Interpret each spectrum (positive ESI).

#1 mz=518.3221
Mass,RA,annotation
184.072,999,
437.195,404,
125.000,144,C2H6O4P+
104.070,140,C4H10NO2+
135.082,136,
339.975,124,
107.084,121,C8H11+
211.144,121,
367.738,117,
132.993,115,
457.232,115,
86.096,111,C5H12N+
287.112,111,
500.313,111,C26H47NO6P+ loss of H2O
163.073,109,
106.087,107,C4H12NO2+
119.087,107,C9H11+
253.042,105,
129.104,101,
181.100,101,C7H18O3P+
253.071,101,
176.079,98,
ID: Tentative composition C26H49NO7P+. Likely class: Glycerophospholipids. RT = 6.2 min

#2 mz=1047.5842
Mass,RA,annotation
339.287,999,C21H39O3+
524.296,458,
340.290,287,
525.297,120,
546.274,57,
437.193,55,
506.283,51,
520.334,51,
546.361,37,
329.984,35,
149.143,34,
335.237,33,
459.249,33,
526.300,33,
260.059,32,
419.256,30,
173.016,30,
338.089,30,
526.426,29,
545.339,29,
64.082,28,
328.783,28,
ID: Tentative composition C48H93N2O18P2+. RT = 6.7 min

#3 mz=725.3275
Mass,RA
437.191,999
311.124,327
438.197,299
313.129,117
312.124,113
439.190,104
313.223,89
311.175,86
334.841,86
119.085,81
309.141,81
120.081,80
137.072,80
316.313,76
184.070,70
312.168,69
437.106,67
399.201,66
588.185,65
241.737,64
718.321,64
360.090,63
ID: By mass alone: 120.081 C8H10N+, 119.085 C9H11+. RT = 6.4 min

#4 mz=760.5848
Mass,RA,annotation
184.072,999,
519.318,148,
98.985,109,H4O4P+
185.087,94,
760.583,89,C42H83NO8P+ (precursor)
382.080,84,
185.071,81,
568.348,81,
274.107,71,
132.988,66,
697.473,66,
105.068,65,
184.115,64,
185.077,64,
634.017,62,
327.231,61,
450.225,61,C20H37NO8P+
213.185,59,C13H25O2+
120.079,59,
460.246,58,
518.320,58,
463.222,57,
ID: Probably PC 34:1, C42H82NO8P, as [M+H]+. RT = 6.8 min

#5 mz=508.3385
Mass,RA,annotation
184.073,999,
135.115,136,
309.984,127,
367.277,118,
91.059,115,
73.969,113,
323.158,113,
359.143,111,
303.359,108,
121.102,106,
143.938,103,
408.176,99,
267.134,97,C11H24O5P+
81.071,96,
169.062,94,C5H14O4P+
185.078,92,
135.002,90,
188.152,90,
325.271,90,
119.081,89,
173.121,89,
236.961,82,
ID: Tentative composition C25H51NO7P+. Likely class: Glycerophospholipids. RT = 6.5 min

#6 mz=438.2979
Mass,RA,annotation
266.283,999,C18H36N+
284.292,261,
267.284,223,
98.985,88,
285.302,88,
142.023,81,
114.089,80,
140.068,80,
185.102,78,
226.184,72,
435.280,72,
124.014,70,
96.075,68,
50.039,67,
133.089,67,
301.162,66,
112.121,64,
155.005,64,
364.251,64,
438.296,64,C21H45NO6P+ (precursor)
159.039,58,
310.703,58,
ID: Probably LPE O-16:1, C21H44NO6P, as [M+H]+. RT = 6.9 min

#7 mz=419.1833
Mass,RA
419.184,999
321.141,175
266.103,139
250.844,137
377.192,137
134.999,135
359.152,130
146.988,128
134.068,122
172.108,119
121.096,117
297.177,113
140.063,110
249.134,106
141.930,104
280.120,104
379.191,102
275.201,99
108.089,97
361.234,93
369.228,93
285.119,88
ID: Tentative composition C24H28NaO5+. Another ion of the same compound would help confirm this. RT = 7.2 min

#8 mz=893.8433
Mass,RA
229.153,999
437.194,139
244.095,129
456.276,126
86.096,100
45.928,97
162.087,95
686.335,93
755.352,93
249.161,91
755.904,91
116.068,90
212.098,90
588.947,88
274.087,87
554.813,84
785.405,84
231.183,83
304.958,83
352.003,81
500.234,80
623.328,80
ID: By mass alone: 86.096 C5H12N+. RT = 6.0 min

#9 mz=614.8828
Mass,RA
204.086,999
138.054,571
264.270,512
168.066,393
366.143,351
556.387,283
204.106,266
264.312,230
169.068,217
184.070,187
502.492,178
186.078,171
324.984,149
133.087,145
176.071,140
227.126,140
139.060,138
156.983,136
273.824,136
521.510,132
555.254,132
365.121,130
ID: By mass alone: 133.087 C6H13O3+. RT = 7.1 min

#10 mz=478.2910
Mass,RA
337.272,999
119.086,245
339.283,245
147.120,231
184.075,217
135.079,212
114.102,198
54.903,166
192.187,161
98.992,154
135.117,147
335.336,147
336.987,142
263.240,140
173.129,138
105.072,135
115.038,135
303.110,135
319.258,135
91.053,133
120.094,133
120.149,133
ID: Tentative composition C23H45NO7P+. RT = 6.5 min

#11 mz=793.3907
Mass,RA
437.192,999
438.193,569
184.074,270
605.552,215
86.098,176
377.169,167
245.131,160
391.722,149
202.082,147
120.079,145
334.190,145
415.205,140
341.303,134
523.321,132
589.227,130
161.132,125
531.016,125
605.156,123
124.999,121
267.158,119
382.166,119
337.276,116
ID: By mass alone: 161.132 C12H17+. RT = 6.3 min

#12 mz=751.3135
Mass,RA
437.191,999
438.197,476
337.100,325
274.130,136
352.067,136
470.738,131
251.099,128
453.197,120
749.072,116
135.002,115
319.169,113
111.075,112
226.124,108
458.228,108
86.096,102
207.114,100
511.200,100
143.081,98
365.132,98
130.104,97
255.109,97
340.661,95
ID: By mass alone: 143.081 C6H11N2O2+, 86.096 C5H12N+. RT = 6.0 min

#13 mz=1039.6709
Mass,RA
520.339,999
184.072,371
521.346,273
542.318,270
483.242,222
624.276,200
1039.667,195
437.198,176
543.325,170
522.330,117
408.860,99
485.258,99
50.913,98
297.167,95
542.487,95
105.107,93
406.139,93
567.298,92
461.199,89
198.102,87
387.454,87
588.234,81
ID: Tentative composition C52H101N2O14P2+. Another ion of the same compound would help confirm this. Much of the strong signal is not assigned to this ion. RT = 6.5 min

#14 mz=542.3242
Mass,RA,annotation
184.074,999,
437.203,182,
146.981,134,
439.193,122,
185.081,118,C9H13O4+
85.027,109,C4H5O2+
140.051,108,
455.008,108,
129.054,99,C6H9O3+
130.097,99,
176.990,99,
125.070,95,
454.186,93,
264.817,90,
135.082,87,
136.080,87,
119.085,84,C9H11+
124.995,83,
188.149,83,
231.089,83,
294.889,83,
61.071,82,
ID: Tentatively the lipid LPC 20:5 (C28H48NO7P, [M+H]+). RT = 6.2 min

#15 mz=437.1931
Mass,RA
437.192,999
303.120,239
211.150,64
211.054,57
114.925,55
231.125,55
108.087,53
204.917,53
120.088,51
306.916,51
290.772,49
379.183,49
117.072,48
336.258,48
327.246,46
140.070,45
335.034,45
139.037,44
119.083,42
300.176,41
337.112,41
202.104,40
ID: Tentative composition C24H30NaO6+. This scan alone may not settle the call. RT = 6.0 min

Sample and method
Organism: Homo sapiens
Acquired on: maXis
Study design: Cross-sectional and some longitudinal sputum samples from adult patients were profiled by untargeted LC-MS/MS to relate sputum metabolome to disease severity and microbiome. Samples were extracted with ethyl acetate/methanol and with ethanol.
Preparation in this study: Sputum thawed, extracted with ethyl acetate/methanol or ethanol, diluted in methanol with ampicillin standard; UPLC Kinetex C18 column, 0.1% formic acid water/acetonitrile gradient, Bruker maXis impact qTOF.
Material: sputum
Method: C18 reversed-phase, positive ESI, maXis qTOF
Title: Cross Sectional CF Sputum Samples
